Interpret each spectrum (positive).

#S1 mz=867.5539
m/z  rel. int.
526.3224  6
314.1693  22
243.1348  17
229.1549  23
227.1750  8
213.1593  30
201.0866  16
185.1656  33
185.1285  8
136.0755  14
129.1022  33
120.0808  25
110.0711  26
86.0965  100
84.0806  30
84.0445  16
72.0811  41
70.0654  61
Low-mass fragments fit 136.0755 C8H10NO+, 120.0808 C8H10N+, 110.0711 C5H8N3+, 86.0965 C5H12N+, 84.0806 C5H10N+, 84.0445 C4H6NO+, 72.0811 C4H10N+, 70.0654 C4H8N+. RT = 4.0 min

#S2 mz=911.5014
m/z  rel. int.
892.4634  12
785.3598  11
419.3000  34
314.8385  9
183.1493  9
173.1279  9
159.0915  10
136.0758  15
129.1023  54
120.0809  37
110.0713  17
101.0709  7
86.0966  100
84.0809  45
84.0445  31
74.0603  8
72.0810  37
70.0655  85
[M+Na]+ of C47H68N8O9; a weak lead is CC(C)CC(N)C(=O)NC(CC(C)C)C(=O)NC(C(=O)NC(C(=O)NC(Cc1ccc(O)cc1)C(=O)N1CCCC1C(=O)NC(Cc1c[nH]c2ccccc12)C(=O)O)C(C)C)C(C)C or something close to it. This ion alone may not settle the call. RT = 4.0 min.
Peaks: 785.3598: C38H50N8NaO9+ | 183.1493: C10H19N2O+ | 173.1279: C8H17N2O2+ | 159.0915: C10H11N2+ | 136.0758: C8H10NO+ | 120.0809: C8H10N+ | 110.0713: C5H8N3+ | 101.0709: C4H9N2O+ | 86.0966: C5H12N+ | 84.0809: C5H10N+ | 84.0445: C4H6NO+ | 74.0603: C3H8NO+ | 72.0810: C4H10N+ | 70.0655: C4H8N+

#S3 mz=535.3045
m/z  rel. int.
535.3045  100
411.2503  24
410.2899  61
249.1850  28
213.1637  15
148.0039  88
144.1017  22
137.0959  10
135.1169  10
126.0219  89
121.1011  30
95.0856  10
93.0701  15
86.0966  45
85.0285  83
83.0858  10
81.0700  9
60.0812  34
Low-mass fragments fit 144.1017 C7H14NO2+, 137.0959 C9H13O+, 135.1169 C10H15+, 121.1011 C9H13+, 95.0856 C7H11+, 93.0701 C7H9+, 86.0966 C5H12N+, 85.0285 C4H5O2+, 83.0858 C6H11+, 81.0700 C6H9+, 60.0812 C3H10N+. RT = 4.1 min

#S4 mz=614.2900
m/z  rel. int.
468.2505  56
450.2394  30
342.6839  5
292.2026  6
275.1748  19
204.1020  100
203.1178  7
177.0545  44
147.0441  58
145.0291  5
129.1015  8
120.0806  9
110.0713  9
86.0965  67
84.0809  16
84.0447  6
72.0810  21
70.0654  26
Low-mass fragments fit 120.0806 C8H10N+, 110.0713 C5H8N3+, 86.0965 C5H12N+, 84.0809 C5H10N+, 84.0447 C4H6NO+, 72.0810 C4H10N+, 70.0654 C4H8N+. RT = 4.1 min

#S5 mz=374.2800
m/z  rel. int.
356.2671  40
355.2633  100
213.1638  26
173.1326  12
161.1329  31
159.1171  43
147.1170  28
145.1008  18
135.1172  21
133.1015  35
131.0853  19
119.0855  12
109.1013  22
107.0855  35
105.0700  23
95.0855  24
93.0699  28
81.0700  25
Low-mass fragments fit 173.1326 C13H17+, 161.1329 C12H17+, 159.1171 C12H15+, 147.1170 C11H15+, 145.1008 C11H13+, 135.1172 C10H15+, 133.1015 C10H13+, 131.0853 C10H11+, 119.0855 C9H11+, 109.1013 C8H13+, 107.0855 C8H11+, 105.0700 C8H9+, 95.0855 C7H11+, 93.0699 C7H9+, 81.0700 C6H9+. RT = 4.1 min

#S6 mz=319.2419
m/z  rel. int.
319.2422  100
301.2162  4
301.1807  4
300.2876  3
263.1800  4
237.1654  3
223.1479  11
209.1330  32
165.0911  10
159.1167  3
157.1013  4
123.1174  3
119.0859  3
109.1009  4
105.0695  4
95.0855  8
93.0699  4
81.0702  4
Best ion formula, uncertain: C24H31+. This scan alone may not settle the call. RT = 4.1 min.
Peaks: 319.2422: precursor | 263.1800: C20H23+ (C4H8 lost) | 223.1479: C17H19+ (C7H12 lost) | 209.1330: C16H17+ | 159.1167: C12H15+ | 157.1013: C12H13+ | 123.1174: C9H15+ | 119.0859: C9H11+ | 109.1009: C8H13+ | 105.0695: C8H9+ | 95.0855: C7H11+ | 93.0699: C7H9+ | 81.0702: C6H9+

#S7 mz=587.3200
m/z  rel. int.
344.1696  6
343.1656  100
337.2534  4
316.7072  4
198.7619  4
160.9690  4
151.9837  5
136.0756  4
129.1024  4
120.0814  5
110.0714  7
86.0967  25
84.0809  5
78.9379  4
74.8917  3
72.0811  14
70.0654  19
Low-mass fragments fit 120.0814 C8H10N+, 110.0714 C5H8N3+, 86.0967 C5H12N+, 84.0809 C5H10N+, 72.0811 C4H10N+, 70.0654 C4H8N+. RT = 4.2 min

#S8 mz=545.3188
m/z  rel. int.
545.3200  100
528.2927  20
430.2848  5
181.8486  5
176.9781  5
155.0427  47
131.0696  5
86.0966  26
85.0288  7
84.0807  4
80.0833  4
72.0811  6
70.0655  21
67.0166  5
Best ion formula, uncertain: C28H46N2NaO7+. RT = 4.2 min.
Peaks: 545.3200: precursor | 528.2927: C28H43NNaO7+ (NH3 lost) | 176.9781: C3HN2O7+ | 155.0427: C4H8N2NaO3+ | 131.0696: C6H11O3+ | 86.0966: C5H12N+ | 85.0288: C4H5O2+ | 84.0807: C5H10N+ | 72.0811: C4H10N+ | 70.0655: C4H8N+

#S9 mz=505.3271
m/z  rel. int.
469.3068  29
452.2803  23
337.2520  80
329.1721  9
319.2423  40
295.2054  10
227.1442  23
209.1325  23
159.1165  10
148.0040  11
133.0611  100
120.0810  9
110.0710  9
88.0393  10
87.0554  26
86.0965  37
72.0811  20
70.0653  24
[M+H-H2O]+ of C28H46N2O7; a weak lead is Asn-CA, CC(CCC(=O)NC(CC(N)=O)C(=O)O)C1CCC2C3C(O)CC4CC(O)CCC4(C)C3CC(O)C12C or something close to it. Likely class: Steroids and steroid derivatives. RT = 4.2 min.
Peaks: 469.3068: C28H41N2O4+ (2 H2O lost) | 452.2803: C28H38NO4+ (2 H2O + NH3 lost) | 337.2520: C24H33O+ | 295.2054: C21H27O+ | 209.1325: C16H17+ | 159.1165: C12H15+ | 133.0611: C4H9N2O3+ | 120.0810: C8H10N+ | 88.0393: C3H6NO2+ | 87.0554: C3H7N2O+ | 86.0965: C5H12N+ | 72.0811: C4H10N+ | 70.0653: C4H8N+
Ranked candidates: Asn-CA, CC(CCC(=O)NC(CC(N)=O)C(=O)O)C1CCC2C3C(O)CC4CC(O)CCC4(C)C3CC(O)C12C as [M+H-H2O]+, p=0.19 | CC(CCC(=O)NC(CC(N)=O)C(=O)O)C1CCC2C3C=CC4CC(O)CCC4(C)C3CC(O)C12C as [M+H]+ (in silico), p=0.03 | something else, p=0.78

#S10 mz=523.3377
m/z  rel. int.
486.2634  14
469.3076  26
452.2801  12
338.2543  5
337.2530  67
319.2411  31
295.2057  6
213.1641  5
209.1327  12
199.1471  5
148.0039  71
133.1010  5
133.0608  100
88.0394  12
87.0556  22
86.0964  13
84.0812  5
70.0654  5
[M+H]+ of C28H46N2O7; probably Asn-CA, CC(CCC(=O)NC(CC(N)=O)C(=O)O)C1CCC2C3C(O)CC4CC(O)CCC4(C)C3CC(O)C12C or a near isomer. Likely class: Steroids and steroid derivatives. RT = 4.2 min.
Peaks: 469.3076: C28H41N2O4+ (3 H2O lost) | 452.2801: C28H38NO4+ (H9NO3 lost) | 213.1641: C16H21+ | 209.1327: C16H17+ | 133.1010: C10H13+ | 133.0608: C4H9N2O3+ | 88.0394: C3H6NO2+ | 87.0556: C3H7N2O+ | 86.0964: C5H12N+ | 84.0812: C5H10N+ | 70.0654: C4H8N+
Ranked candidates for C28H46N2O7 [M+H]+: Asn-CA, CC(CCC(=O)NC(CC(N)=O)C(=O)O)C1CCC2C3C(O)CC4CC(O)CCC4(C)C3CC(O)C12C, p=0.24 | something else, p=0.76

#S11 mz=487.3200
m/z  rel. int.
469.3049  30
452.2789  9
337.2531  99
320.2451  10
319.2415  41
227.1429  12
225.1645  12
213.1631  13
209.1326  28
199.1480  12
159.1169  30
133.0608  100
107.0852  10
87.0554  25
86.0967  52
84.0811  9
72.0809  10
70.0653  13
Ranked ion formulas (unconfirmed): C25H47N2O5S+ 0.52. Under C25H47N2O5S+: main product ions: 227.1429 C16H19O+, 225.1645 C17H21+, 213.1631 C16H21+, 199.1480 C15H19+, 159.1169 C12H15+, 133.0608 C4H9N2O3+, 107.0852 C8H11+, 87.0554 C3H7N2O+, 86.0967 C5H12N+, 84.0811 C5H10N+, 72.0809 C4H10N+, 70.0653 C4H8N+. RT = 4.2 min

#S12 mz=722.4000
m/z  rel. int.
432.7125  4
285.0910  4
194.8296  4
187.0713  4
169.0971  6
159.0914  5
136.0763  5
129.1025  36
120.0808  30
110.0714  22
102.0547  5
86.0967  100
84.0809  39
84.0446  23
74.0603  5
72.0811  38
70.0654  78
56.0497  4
Low-mass fragments fit 169.0971 C8H13N2O2+, 136.0763 C8H10NO+, 120.0808 C8H10N+, 110.0714 C5H8N3+, 102.0547 C4H8NO2+, 86.0967 C5H12N+, 84.0809 C5H10N+, 84.0446 C4H6NO+, 72.0811 C4H10N+, 70.0654 C4H8N+. RT = 4.2 min

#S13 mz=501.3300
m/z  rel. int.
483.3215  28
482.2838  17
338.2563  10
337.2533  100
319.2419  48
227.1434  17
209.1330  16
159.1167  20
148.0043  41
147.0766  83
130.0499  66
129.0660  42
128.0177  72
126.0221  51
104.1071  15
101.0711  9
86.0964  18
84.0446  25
Tentatively Gln-CA, CC(CCC(=O)NC(CCC(N)=O)C(=O)O)C1CCC2C3C(O)CC4CC(O)CCC4(C)C3CC(O)C12C (C29H48N2O7, [M+H-2H2O]+). Likely class: Steroids and steroid derivatives. RT = 4.2 min.
Peaks: 483.3215: C29H43N2O4+ (H2O lost) | 337.2533: C24H33O+ | 319.2419: C24H31+ | 227.1434: C16H19O+ | 209.1330: C16H17+ | 159.1167: C12H15+ | 147.0766: C5H11N2O3+ | 130.0499: C5H8NO3+ | 129.0660: C5H9N2O2+ | 104.1071: C5H14NO+ | 101.0711: C4H9N2O+ | 86.0964: C5H12N+ | 84.0446: C4H6NO+
Ranked candidates for C29H48N2O7 [M+H-2H2O]+: Gln-CA, CC(CCC(=O)NC(CCC(N)=O)C(=O)O)C1CCC2C3C(O)CC4CC(O)CCC4(C)C3CC(O)C12C, p=0.51 | something else, p=0.49

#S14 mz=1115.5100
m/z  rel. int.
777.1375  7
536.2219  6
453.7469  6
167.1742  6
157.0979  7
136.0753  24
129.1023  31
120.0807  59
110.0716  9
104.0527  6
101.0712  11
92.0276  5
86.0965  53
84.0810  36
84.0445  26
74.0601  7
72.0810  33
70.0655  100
Low-mass fragments fit 136.0753 C8H10NO+, 120.0807 C8H10N+, 101.0712 C4H9N2O+, 86.0965 C5H12N+, 84.0810 C5H10N+, 84.0445 C4H6NO+, 74.0601 C3H8NO+, 72.0810 C4H10N+, 70.0655 C4H8N+. RT = 4.2 min

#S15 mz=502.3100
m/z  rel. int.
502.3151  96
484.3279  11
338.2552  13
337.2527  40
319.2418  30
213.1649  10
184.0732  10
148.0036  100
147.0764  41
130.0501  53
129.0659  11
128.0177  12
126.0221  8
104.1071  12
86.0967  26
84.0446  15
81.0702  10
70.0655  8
Low-mass fragments fit 147.0764 C5H11N2O3+, 130.0501 C5H8NO3+, 129.0659 C5H9N2O2+, 104.1071 C5H14NO+, 86.0967 C5H12N+, 84.0446 C4H6NO+, 81.0702 C6H9+, 70.0655 C4H8N+. RT = 4.2 min

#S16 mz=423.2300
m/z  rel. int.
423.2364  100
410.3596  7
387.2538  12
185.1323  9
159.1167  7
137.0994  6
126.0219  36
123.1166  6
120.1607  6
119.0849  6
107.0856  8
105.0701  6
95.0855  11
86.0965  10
Losses from the precursor: HCl to 387.2538. Low-mass fragments fit 159.1167 C12H15+, 123.1166 C9H15+, 119.0849 C9H11+, 107.0856 C8H11+, 105.0701 C8H9+, 95.0855 C7H11+, 86.0965 C5H12N+. RT = 4.3 min

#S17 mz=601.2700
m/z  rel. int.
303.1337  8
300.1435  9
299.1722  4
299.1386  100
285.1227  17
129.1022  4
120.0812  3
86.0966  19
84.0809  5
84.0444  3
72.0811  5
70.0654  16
Low-mass fragments fit 86.0966 C5H12N+, 84.0809 C5H10N+, 70.0654 C4H8N+. Ranked ion formulas (unconfirmed): C26H41N4O12+ 0.27. RT = 4.3 min

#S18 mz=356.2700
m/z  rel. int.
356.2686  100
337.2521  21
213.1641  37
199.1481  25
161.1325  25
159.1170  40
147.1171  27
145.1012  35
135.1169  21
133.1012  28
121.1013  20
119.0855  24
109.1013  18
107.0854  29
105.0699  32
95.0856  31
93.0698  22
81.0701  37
Ranked ion formulas (unconfirmed): C22H34N3O+ 0.81. Top candidate: [M+H]+ of C22H33N3O. Under C22H34N3O+: peaks explained: 213.1641 C16H21+, 199.1481 C15H19+, 161.1325 C12H17+, 159.1170 C12H15+, 147.1171 C11H15+, 145.1012 C11H13+, 135.1169 C10H15+, 133.1012 C10H13+, 121.1013 C9H13+, 119.0855 C9H11+, 109.1013 C8H13+, 107.0854 C8H11+, 105.0699 C8H9+, 95.0856 C7H11+, 93.0698 C7H9+, 81.0701 C6H9+. RT = 4.3 min

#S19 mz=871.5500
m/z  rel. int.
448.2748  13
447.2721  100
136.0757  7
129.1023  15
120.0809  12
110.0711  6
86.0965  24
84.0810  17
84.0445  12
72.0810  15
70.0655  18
Low-mass fragments fit 136.0757 C8H10NO+, 120.0809 C8H10N+, 110.0711 C5H8N3+, 86.0965 C5H12N+, 84.0810 C5H10N+, 84.0445 C4H6NO+, 72.0810 C4H10N+, 70.0655 C4H8N+. RT = 4.3 min

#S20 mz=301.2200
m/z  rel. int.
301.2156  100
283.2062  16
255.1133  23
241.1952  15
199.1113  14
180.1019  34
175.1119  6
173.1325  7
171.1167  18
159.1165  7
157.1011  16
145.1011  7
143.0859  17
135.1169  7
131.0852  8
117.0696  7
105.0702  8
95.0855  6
Low-mass fragments fit 95.0855 C7H11+. RT = 4.3 min

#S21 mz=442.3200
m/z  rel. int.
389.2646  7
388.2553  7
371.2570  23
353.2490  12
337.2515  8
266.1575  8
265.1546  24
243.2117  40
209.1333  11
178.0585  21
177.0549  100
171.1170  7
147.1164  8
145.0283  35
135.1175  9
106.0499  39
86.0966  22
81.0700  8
Low-mass fragments fit 171.1170 C13H15+, 147.1164 C11H15+, 106.0499 C3H8NO3+, 86.0966 C5H12N+, 81.0700 C6H9+. RT = 4.3 min

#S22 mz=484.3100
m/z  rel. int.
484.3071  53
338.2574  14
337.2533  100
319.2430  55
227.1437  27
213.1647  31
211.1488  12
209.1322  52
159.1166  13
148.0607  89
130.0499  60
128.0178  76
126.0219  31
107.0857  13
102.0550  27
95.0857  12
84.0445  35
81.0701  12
Low-mass fragments fit 159.1166 C12H15+, 148.0607 C5H10NO4+, 130.0499 C5H8NO3+, 107.0857 C8H11+, 102.0550 C4H8NO2+, 95.0857 C7H11+, 84.0445 C4H6NO+, 81.0701 C6H9+. RT = 4.4 min

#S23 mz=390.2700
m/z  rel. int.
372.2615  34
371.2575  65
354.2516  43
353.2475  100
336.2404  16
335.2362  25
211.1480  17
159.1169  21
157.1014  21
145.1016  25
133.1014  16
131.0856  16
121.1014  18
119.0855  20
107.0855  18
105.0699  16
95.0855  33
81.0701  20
Best ion formula, uncertain: C24H37O4+. The selected precursor is its M+1 isotope peak. RT = 4.4 min

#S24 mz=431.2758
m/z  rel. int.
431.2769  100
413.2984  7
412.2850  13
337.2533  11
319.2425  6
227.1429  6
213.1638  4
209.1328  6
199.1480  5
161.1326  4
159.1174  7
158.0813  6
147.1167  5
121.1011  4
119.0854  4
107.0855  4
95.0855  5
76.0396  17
Low-mass fragments fit 161.1326 C12H17+, 159.1174 C12H15+, 158.0813 C7H12NO3+, 147.1167 C11H15+, 121.1011 C9H13+, 119.0854 C9H11+, 107.0855 C8H11+, 95.0855 C7H11+, 76.0396 C2H6NO2+. RT = 4.4 min

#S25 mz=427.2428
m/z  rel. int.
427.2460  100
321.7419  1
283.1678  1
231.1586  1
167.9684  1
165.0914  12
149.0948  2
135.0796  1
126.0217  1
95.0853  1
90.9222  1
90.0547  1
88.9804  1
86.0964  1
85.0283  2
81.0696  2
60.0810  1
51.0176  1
Low-mass fragments fit 165.0914 C10H13O2+, 95.0853 C7H11+, 90.0547 C3H8NO2+, 86.0964 C5H12N+, 85.0283 C4H5O2+, 81.0696 C6H9+, 60.0810 C3H10N+. RT = 4.4 min

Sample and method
Organism: Mus musculus
Mass spectrometer: Q Exactive
Preparation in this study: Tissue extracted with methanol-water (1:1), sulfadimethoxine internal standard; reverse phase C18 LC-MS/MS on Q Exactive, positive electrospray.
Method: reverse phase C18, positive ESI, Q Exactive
Extract: methanol-water (1:1)
Material: ileum
Dataset: ABX 3D Mouse Plates 1-16
Repository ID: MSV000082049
